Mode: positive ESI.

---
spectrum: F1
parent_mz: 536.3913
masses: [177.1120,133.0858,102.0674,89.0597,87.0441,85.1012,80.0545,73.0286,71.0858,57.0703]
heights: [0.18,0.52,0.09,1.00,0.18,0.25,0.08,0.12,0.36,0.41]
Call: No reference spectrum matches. No formula scored well. Small ions: 133.0858 C6H13O3+, 89.0597 C4H9O2+, 87.0441 C4H7O2+, 85.1012 C6H13+, 73.0286 C3H5O2+, 71.0858 C5H11+, 57.0703 C4H9+. Often a marker: 133.0858 (polyethylene glycol unit), 89.0597 (polyethylene glycol unit); isomers are possible. Retention 6.8 min.

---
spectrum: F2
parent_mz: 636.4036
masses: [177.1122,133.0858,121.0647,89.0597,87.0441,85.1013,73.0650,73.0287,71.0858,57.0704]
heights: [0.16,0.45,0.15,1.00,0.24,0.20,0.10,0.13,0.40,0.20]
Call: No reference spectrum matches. Formula candidates: C35H59NO7P+ (91% of fragment height). Small ions: 133.0858 C6H13O3+, 121.0647 C8H9O+, 89.0597 C4H9O2+, 87.0441 C4H7O2+, 85.1013 C6H13+, 73.0650 C4H9O+, 73.0287 C3H5O2+, 71.0858 C5H11+, 57.0704 C4H9+. Often a marker: 133.0858 (polyethylene glycol unit), 89.0597 (polyethylene glycol unit); isomers are possible. Retention 6.5 min.

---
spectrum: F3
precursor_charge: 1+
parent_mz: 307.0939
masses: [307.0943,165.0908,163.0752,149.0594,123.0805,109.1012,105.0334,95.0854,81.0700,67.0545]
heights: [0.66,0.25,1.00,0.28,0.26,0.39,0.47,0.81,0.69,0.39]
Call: C17H16NaO4+; most likely C17H16O4 as [M+Na]+. No structure assigned. Retention 6.3 min.
Fragment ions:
  67.0545 C5H7+
  81.0700 C6H9+
  95.0854 C7H11+
  105.0334 C7H5O+
  123.0805 C8H11O+
  149.0594 C9H9O2+
  163.0752 C10H11O2+
  165.0908 C10H13O2+
  307.0943 C17H16NaO4+ (precursor)
Structure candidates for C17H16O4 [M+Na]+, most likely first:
  CC(COC(=O)c1ccccc1)OC(=O)c1ccccc1 47%
  3-benzoyloxypropyl benzoate, O=C(OCCCOC(=O)c1ccccc1)c1ccccc1 14%
  none of these 39%

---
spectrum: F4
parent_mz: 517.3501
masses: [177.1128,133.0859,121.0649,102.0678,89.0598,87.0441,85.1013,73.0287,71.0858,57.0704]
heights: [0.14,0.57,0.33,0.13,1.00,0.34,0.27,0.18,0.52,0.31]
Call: Best ion formula, uncertain: C29H50NaO6+. This ion alone may not settle the call. Retention 6.7 min.
Fragment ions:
  57.0704 C4H9+
  71.0858 C5H11+
  73.0287 C3H5O2+
  85.1013 C6H13+
  87.0441 C4H7O2+
  121.0649 C8H9O+

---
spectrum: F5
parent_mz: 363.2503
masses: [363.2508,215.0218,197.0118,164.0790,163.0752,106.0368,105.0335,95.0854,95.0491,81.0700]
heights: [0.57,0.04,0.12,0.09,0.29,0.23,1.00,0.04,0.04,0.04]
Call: Best ion formula, uncertain: C20H36NaO4+. This ion alone may not settle the call. Retention 6.4 min.
Fragment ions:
  95.0491 C6H7O+
  105.0335 C7H5O+
  163.0752 C10H11O2+
  363.2508 C20H36NaO4+ (precursor)

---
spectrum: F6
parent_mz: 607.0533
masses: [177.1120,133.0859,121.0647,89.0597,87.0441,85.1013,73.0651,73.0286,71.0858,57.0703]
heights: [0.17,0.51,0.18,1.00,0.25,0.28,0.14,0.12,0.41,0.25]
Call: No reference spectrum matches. No formula scored well. Small ions: 133.0859 C6H13O3+, 121.0647 C8H9O+, 89.0597 C4H9O2+, 87.0441 C4H7O2+, 85.1013 C6H13+, 73.0651 C4H9O+, 73.0286 C3H5O2+, 71.0858 C5H11+, 57.0703 C4H9+. Often a marker: 133.0859 (polyethylene glycol unit), 89.0597 (polyethylene glycol unit); isomers are possible. Retention 6.5 min.

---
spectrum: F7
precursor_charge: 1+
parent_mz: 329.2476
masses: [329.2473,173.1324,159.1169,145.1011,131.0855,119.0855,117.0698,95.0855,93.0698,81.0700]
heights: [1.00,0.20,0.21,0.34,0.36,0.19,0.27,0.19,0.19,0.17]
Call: Likely the lipid FA 22:5;O (C22H34O3, [M+H-H2O]+). Retention 6.5 min.
Fragment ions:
  81.0700 C6H9+
  93.0698 C7H9+
  95.0855 C7H11+
  117.0698 C9H9+
  119.0855 C9H11+
  131.0855 C10H11+
  145.1011 C11H13+
  159.1169 C12H15+
  173.1324 C13H17+
  329.2473 C22H33O2+ (precursor)

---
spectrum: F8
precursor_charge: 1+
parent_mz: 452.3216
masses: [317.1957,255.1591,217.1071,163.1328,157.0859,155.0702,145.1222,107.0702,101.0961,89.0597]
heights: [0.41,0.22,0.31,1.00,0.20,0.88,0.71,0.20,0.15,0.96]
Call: [M+NH4]+ of C22H42O8, probably Bis[2-(2-butoxyethoxy)ethyl] hexandioate, CCCCOCCOCCOC(=O)CCCCC(=O)OCCOCCOCCCC. Retention 6.4 min.
Fragment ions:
  89.0597 C4H9O2+
  101.0961 C6H13O+
  107.0702 C4H11O3+
  145.1222 C8H17O2+
  155.0702 C8H11O3+
  157.0859 C8H13O3+
  163.1328 C8H19O3+
  217.1071 C10H17O5+
Structure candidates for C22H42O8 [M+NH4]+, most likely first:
  Bis[2-(2-butoxyethoxy)ethyl] hexandioate, CCCCOCCOCCOC(=O)CCCCC(=O)OCCOCCOCCCC 71%
  bis[2-(2-butoxyethoxy)ethyl] 2-propylpropanedioate, CCCCOCCOCCOC(=O)C(CCC)C(=O)OCCOCCOCCCC 3%
  none of these 26%

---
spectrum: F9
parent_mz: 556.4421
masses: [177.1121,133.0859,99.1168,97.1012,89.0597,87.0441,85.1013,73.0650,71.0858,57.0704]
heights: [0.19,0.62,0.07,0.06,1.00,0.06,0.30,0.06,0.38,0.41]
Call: Likely Octaethylene glycol monododecyl ether, CCCCCCCCCCCCOCCOCCOCCOCCOCCOCCOCCOCCO or a close isomer (C28H58O9, [M+NH4]+). Retention 6.7 min.
Fragment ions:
  57.0704 C4H9+
  71.0858 C5H11+
  73.0650 C4H9O+
  85.1013 C6H13+
  87.0441 C4H7O2+
  89.0597 C4H9O2+
  97.1012 C7H13+
  99.1168 C7H15+
  133.0859 C6H13O3+
  177.1121 C8H17O4+
Structure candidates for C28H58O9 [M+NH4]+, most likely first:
  Octaethylene glycol monododecyl ether, CCCCCCCCCCCCOCCOCCOCCOCCOCCOCCOCCOCCO 74%
  none of these 26%

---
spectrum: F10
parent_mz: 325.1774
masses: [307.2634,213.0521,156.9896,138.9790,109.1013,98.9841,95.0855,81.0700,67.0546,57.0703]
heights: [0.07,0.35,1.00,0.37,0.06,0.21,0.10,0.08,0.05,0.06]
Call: C14H30O6P+; most likely C14H29O6P as [M+H]+. No structure assigned. Retention 6.3 min.
Fragment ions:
  57.0703 C4H9+
  67.0546 C5H7+
  81.0700 C6H9+
  95.0855 C7H11+
  98.9841 H4O4P+
  109.1013 C8H13+
  138.9790 C2H4O5P+
  156.9896 C2H6O6P+
  213.0521 C6H14O6P+

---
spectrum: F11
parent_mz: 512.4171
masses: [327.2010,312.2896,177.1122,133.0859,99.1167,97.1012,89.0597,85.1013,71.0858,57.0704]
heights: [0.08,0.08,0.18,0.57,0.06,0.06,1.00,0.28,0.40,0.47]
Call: Tentatively Dodecylheptaglycol, CCCCCCCCCCCCOCCOCCOCCOCCOCCOCCOCCO or a related isomer (C26H54O8, [M+NH4]+). Retention 6.8 min.
Fragment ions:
  57.0704 C4H9+
  71.0858 C5H11+
  85.1013 C6H13+
  89.0597 C4H9O2+
  97.1012 C7H13+
  99.1167 C7H15+
  133.0859 C6H13O3+
  177.1122 C8H17O4+
  327.2010 C14H31O8+
Structure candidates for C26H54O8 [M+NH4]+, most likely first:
  Dodecylheptaglycol, CCCCCCCCCCCCOCCOCCOCCOCCOCCOCCOCCO 53%
  none of these 47%

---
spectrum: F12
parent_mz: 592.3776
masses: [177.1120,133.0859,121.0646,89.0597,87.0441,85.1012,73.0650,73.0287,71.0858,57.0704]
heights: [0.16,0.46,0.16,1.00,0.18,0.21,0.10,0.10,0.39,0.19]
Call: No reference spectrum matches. No formula scored well. Small ions: 133.0859 C6H13O3+, 121.0646 C8H9O+, 89.0597 C4H9O2+, 87.0441 C4H7O2+, 85.1012 C6H13+, 73.0650 C4H9O+, 73.0287 C3H5O2+, 71.0858 C5H11+, 57.0704 C4H9+. Often a marker: 133.0859 (polyethylene glycol unit), 89.0597 (polyethylene glycol unit); isomers are possible. Retention 6.5 min.

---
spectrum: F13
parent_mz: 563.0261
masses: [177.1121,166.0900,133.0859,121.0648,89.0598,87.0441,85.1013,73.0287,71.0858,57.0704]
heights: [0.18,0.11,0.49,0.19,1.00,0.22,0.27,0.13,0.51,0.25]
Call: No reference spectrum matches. No formula scored well. Small ions: 133.0859 C6H13O3+, 121.0648 C8H9O+, 89.0598 C4H9O2+, 87.0441 C4H7O2+, 85.1013 C6H13+, 73.0287 C3H5O2+, 71.0858 C5H11+, 57.0704 C4H9+. Often a marker: 133.0859 (polyethylene glycol unit), 89.0598 (polyethylene glycol unit); isomers are possible. Retention 6.5 min.

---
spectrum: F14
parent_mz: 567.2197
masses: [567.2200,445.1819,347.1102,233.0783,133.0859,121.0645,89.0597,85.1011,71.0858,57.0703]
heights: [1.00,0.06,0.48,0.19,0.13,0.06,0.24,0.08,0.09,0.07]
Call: C29H36NaO10+; most likely C29H36O10 as [M+Na]+. No structure assigned. Retention 6.8 min.
Fragment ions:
  57.0703 C4H9+
  71.0858 C5H11+
  85.1011 C6H13+
  89.0597 C4H9O2+
  121.0645 C8H9O+
  133.0859 C6H13O3+
  233.0783 C11H14NaO4+
  347.1102 C16H20NaO7+
  445.1819 C22H30NaO8+
  567.2200 C29H36NaO10+ (precursor)
Structure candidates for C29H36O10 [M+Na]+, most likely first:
  10-Deacetylbaccatin III, CC(=O)OC12COC1CC(O)C1(C)C(=O)C(O)C3=C(C)C(O)CC(O)(C(OC(=O)c4ccccc4)C21)C3(C)C 22%
  C=C(C)C12OC3(C)OC1C1C(O)C(C)(O)C(O)C4(O)C(O)C(C)=CC4C1(O3)C(C)C2OC(=O)c1ccccc1 7%
  none of these 71%

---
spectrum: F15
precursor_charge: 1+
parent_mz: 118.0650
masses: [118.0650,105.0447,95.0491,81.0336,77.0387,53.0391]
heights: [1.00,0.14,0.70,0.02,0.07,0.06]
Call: Best ion formula, uncertain: C8H8N+. Retention 6.6 min.

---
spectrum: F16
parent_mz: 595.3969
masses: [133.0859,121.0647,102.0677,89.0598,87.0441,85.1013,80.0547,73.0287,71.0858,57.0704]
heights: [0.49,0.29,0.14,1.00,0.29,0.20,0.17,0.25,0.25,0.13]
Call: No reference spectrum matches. Formula candidates: C30H60O9P+ (87% of fragment height). Small ions: 133.0859 C6H13O3+, 121.0647 C8H9O+, 89.0598 C4H9O2+, 87.0441 C4H7O2+, 85.1013 C6H13+, 73.0287 C3H5O2+, 71.0858 C5H11+. Often a marker: 133.0859 (polyethylene glycol unit), 89.0598 (polyethylene glycol unit); isomers are possible. Retention 6.7 min.

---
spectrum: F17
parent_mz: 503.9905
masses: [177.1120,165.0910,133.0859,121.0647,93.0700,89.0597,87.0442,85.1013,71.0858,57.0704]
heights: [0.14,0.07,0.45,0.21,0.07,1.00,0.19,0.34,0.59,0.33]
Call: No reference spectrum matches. No formula scored well. Small ions: 165.0910 C10H13O2+, 133.0859 C6H13O3+, 121.0647 C8H9O+, 93.0700 C7H9+, 89.0597 C4H9O2+, 87.0442 C4H7O2+, 85.1013 C6H13+, 71.0858 C5H11+, 57.0704 C4H9+. Often a marker: 133.0859 (polyethylene glycol unit), 89.0597 (polyethylene glycol unit); isomers are possible. Retention 6.7 min.

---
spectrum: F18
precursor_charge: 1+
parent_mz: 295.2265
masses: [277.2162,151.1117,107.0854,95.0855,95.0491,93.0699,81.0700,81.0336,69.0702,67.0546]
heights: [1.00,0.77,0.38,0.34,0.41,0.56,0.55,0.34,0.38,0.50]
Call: A weak lead: FA 18:3;O, C18H30O3, [M+H]+. Retention 6.6 min.
Fragment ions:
  67.0546 C5H7+
  69.0702 C5H9+
  81.0336 C5H5O+
  81.0700 C6H9+
  93.0699 C7H9+
  95.0491 C6H7O+
  95.0855 C7H11+
  107.0854 C8H11+
  151.1117 C10H15O+
  277.2162 C18H29O2+ loss of H2O

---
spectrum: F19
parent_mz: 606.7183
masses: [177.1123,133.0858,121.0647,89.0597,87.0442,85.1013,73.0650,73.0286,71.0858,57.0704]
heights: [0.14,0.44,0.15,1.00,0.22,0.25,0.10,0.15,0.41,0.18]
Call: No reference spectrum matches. No formula scored well. Small ions: 133.0858 C6H13O3+, 121.0647 C8H9O+, 89.0597 C4H9O2+, 87.0442 C4H7O2+, 85.1013 C6H13+, 73.0650 C4H9O+, 73.0286 C3H5O2+, 71.0858 C5H11+, 57.0704 C4H9+. Often a marker: 133.0858 (polyethylene glycol unit), 89.0597 (polyethylene glycol unit); isomers are possible. Retention 6.5 min.

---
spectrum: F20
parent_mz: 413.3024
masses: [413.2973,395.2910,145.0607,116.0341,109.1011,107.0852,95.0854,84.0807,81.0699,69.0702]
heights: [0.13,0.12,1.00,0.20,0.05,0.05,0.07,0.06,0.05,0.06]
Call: Best ion formula, uncertain: C22H41N2O5+. A better scan would help confirm this. Retention 6.3 min.
Fragment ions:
  69.0702 C5H9+
  81.0699 C6H9+
  84.0807 C5H10N+
  95.0854 C7H11+
  107.0852 C8H11+
  109.1011 C8H13+
  116.0341 C4H6NO3+
  145.0607 C5H9N2O3+
  395.2910 C22H39N2O4+ loss of H2O
  413.2973 C22H41N2O5+ (precursor)

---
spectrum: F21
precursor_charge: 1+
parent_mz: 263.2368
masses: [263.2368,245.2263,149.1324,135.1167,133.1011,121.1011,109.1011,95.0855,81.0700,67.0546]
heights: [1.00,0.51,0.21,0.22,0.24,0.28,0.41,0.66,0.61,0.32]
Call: The ion is C18H31O+. Retention 6.5 min.
Fragment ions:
  67.0546 C5H7+
  81.0700 C6H9+
  95.0855 C7H11+
  109.1011 C8H13+
  121.1011 C9H13+
  133.1011 C10H13+
  135.1167 C10H15+
  149.1324 C11H17+
  245.2263 C18H29+ loss of H2O
  263.2368 C18H31O+ (precursor)

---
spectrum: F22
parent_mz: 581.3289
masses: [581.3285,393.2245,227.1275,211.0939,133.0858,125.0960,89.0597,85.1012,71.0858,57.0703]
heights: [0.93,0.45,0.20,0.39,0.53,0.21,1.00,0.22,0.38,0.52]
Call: Best ion formula, uncertain: C29H50NaO10+. Retention 6.8 min.
Fragment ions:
  57.0703 C4H9+
  71.0858 C5H11+
  85.1012 C6H13+
  89.0597 C4H9O2+
  125.0960 C8H13O+
  133.0858 C6H13O3+
  211.0939 C9H16NaO4+
  227.1275 C12H19O4+
  393.2245 C20H34NaO6+
  581.3285 C29H50NaO10+ (precursor)

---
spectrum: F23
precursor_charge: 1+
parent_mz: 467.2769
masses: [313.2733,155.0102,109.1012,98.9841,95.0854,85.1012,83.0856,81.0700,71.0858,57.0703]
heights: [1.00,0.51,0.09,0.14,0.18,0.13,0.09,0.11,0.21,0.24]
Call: Best ion formula, uncertain: C22H44O8P+. Retention 6.3 min.
Fragment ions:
  57.0703 C4H9+
  71.0858 C5H11+
  81.0700 C6H9+
  83.0856 C6H11+
  85.1012 C6H13+
  95.0854 C7H11+
  98.9841 H4O4P+
  109.1012 C8H13+
  155.0102 C3H8O5P+
  313.2733 C19H37O3+

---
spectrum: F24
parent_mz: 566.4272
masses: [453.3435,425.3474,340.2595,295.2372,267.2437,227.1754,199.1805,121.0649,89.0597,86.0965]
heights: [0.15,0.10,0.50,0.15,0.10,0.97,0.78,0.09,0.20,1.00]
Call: Tentatively Viscumamide, CCC(C)C1NC(=O)C(CC(C)C)NC(=O)C(C(C)CC)NC(=O)C(CC(C)C)NC(=O)C(CC(C)C)NC1=O or a related isomer (C30H55N5O5, [M+H]+). Class: Carboxylic acids and derivatives. Retention 6.5 min.
Fragment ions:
  86.0965 C5H12N+
  121.0649 C8H9O+
  199.1805 C11H23N2O+
  227.1754 C12H23N2O2+
  267.2437 C16H31N2O+
  295.2372 C17H31N2O2+
  340.2595 C18H34N3O3+
  425.3474 C23H45N4O3+
  453.3435 C24H45N4O4+
Structure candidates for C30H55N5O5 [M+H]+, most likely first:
  CC(C)CC1NC(=O)C(CC(C)C)NC(=O)C(CC(C)C)NC(=O)C(CC(C)C)NC(=O)C(CC(C)C)NC1=O 8%
  Viscumamide, CCC(C)C1NC(=O)C(CC(C)C)NC(=O)C(C(C)CC)NC(=O)C(CC(C)C)NC(=O)C(CC(C)C)NC1=O 7%
  none of these 85%

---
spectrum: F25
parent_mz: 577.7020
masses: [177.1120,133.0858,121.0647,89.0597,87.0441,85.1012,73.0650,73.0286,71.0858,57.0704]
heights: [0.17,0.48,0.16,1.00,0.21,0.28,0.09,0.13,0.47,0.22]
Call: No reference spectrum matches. No formula scored well. Small ions: 133.0858 C6H13O3+, 121.0647 C8H9O+, 89.0597 C4H9O2+, 87.0441 C4H7O2+, 85.1012 C6H13+, 73.0650 C4H9O+, 73.0286 C3H5O2+, 71.0858 C5H11+, 57.0704 C4H9+. Often a marker: 133.0858 (polyethylene glycol unit), 89.0597 (polyethylene glycol unit); isomers are possible. Retention 6.5 min.

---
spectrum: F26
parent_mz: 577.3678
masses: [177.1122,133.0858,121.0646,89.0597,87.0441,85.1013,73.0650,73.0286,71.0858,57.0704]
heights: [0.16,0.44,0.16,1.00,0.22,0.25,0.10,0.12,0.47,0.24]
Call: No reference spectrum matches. No formula scored well. Small ions: 133.0858 C6H13O3+, 121.0646 C8H9O+, 89.0597 C4H9O2+, 87.0441 C4H7O2+, 85.1013 C6H13+, 73.0650 C4H9O+, 73.0286 C3H5O2+, 71.0858 C5H11+, 57.0704 C4H9+. Often a marker: 133.0858 (polyethylene glycol unit), 89.0597 (polyethylene glycol unit); isomers are possible. Retention 6.5 min.

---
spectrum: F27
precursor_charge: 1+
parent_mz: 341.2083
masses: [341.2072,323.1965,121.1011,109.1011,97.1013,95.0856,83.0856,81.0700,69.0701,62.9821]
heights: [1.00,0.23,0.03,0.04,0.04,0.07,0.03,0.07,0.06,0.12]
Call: Best ion formula, uncertain: C17H29N2O5+. A better scan would help confirm this. Retention 6.3 min.
Fragment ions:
  69.0701 C5H9+
  81.0700 C6H9+
  83.0856 C6H11+
  95.0856 C7H11+
  97.1013 C7H13+
  109.1011 C8H13+
  121.1011 C9H13+
  323.1965 C17H27N2O4+ loss of H2O
  341.2072 C17H29N2O5+ (precursor)

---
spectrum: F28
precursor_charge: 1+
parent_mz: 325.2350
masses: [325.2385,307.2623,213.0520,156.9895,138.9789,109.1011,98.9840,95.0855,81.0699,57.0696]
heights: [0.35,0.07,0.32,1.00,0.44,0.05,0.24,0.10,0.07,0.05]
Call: Best ion formula, uncertain: C17H34NaO4+. Retention 6.3 min.

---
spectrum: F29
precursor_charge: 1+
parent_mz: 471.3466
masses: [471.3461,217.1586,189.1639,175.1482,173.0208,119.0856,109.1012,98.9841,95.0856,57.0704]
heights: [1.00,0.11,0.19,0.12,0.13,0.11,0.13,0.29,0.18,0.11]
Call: The ion is C30H47O4+. Retention 6.5 min.
Fragment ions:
  57.0704 C4H9+
  95.0856 C7H11+
  109.1012 C8H13+
  119.0856 C9H11+
  175.1482 C13H19+
  189.1639 C14H21+
  217.1586 C15H21O+
  471.3461 C30H47O4+ (precursor)

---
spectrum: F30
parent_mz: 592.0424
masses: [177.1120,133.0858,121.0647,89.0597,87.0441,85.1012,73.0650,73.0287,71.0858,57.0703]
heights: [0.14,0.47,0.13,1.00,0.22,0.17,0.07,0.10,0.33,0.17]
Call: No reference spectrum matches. No formula scored well. Small ions: 133.0858 C6H13O3+, 121.0647 C8H9O+, 89.0597 C4H9O2+, 87.0441 C4H7O2+, 85.1012 C6H13+, 73.0650 C4H9O+, 73.0287 C3H5O2+, 71.0858 C5H11+, 57.0703 C4H9+. Often a marker: 133.0858 (polyethylene glycol unit), 89.0597 (polyethylene glycol unit); isomers are possible. Retention 6.5 min.

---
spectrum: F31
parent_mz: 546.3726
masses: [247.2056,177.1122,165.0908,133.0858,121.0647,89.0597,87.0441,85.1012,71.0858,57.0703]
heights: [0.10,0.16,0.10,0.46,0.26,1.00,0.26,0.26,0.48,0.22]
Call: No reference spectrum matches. No formula scored well. Small ions: 133.0858 C6H13O3+, 121.0647 C8H9O+, 89.0597 C4H9O2+, 87.0441 C4H7O2+, 85.1012 C6H13+, 71.0858 C5H11+, 57.0703 C4H9+. Often a marker: 133.0858 (polyethylene glycol unit), 89.0597 (polyethylene glycol unit); isomers are possible. Retention 6.7 min.

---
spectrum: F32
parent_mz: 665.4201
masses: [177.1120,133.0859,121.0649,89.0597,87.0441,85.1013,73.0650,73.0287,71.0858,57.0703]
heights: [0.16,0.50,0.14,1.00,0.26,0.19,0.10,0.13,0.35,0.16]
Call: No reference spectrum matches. No formula scored well. Small ions: 133.0859 C6H13O3+, 121.0649 C8H9O+, 89.0597 C4H9O2+, 87.0441 C4H7O2+, 85.1013 C6H13+, 73.0650 C4H9O+, 73.0287 C3H5O2+, 71.0858 C5H11+, 57.0703 C4H9+. Often a marker: 133.0859 (polyethylene glycol unit), 89.0597 (polyethylene glycol unit); isomers are possible. Retention 6.5 min.

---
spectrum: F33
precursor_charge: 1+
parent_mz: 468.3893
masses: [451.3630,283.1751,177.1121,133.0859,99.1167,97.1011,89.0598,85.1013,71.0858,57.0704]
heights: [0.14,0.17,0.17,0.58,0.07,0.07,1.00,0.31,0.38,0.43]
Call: Tentatively Hexaethylene glycol monododecyl ether, CCCCCCCCCCCCOCCOCCOCCOCCOCCOCCO or a related isomer (C24H50O7, [M+NH4]+). Retention 6.7 min.
Fragment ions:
  57.0704 C4H9+
  71.0858 C5H11+
  85.1013 C6H13+
  97.1011 C7H13+
  99.1167 C7H15+
  283.1751 C12H27O7+
  451.3630 C24H51O7+ loss of NH3
Structure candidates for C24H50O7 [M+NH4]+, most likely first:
  Hexaethylene glycol monododecyl ether, CCCCCCCCCCCCOCCOCCOCCOCCOCCOCCO 57%
  none of these 43%

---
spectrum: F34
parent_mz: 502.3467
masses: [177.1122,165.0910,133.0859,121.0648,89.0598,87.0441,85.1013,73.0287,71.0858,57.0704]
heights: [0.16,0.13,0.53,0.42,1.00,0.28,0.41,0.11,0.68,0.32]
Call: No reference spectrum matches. No formula scored well. Small ions: 165.0910 C10H13O2+, 133.0859 C6H13O3+, 121.0648 C8H9O+, 89.0598 C4H9O2+, 87.0441 C4H7O2+, 85.1013 C6H13+, 73.0287 C3H5O2+, 71.0858 C5H11+, 57.0704 C4H9+. Often a marker: 133.0859 (polyethylene glycol unit), 89.0598 (polyethylene glycol unit); isomers are possible. Retention 6.7 min.

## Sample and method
Source given for the study: environmental samples
Instrument: Q Exactive
Sample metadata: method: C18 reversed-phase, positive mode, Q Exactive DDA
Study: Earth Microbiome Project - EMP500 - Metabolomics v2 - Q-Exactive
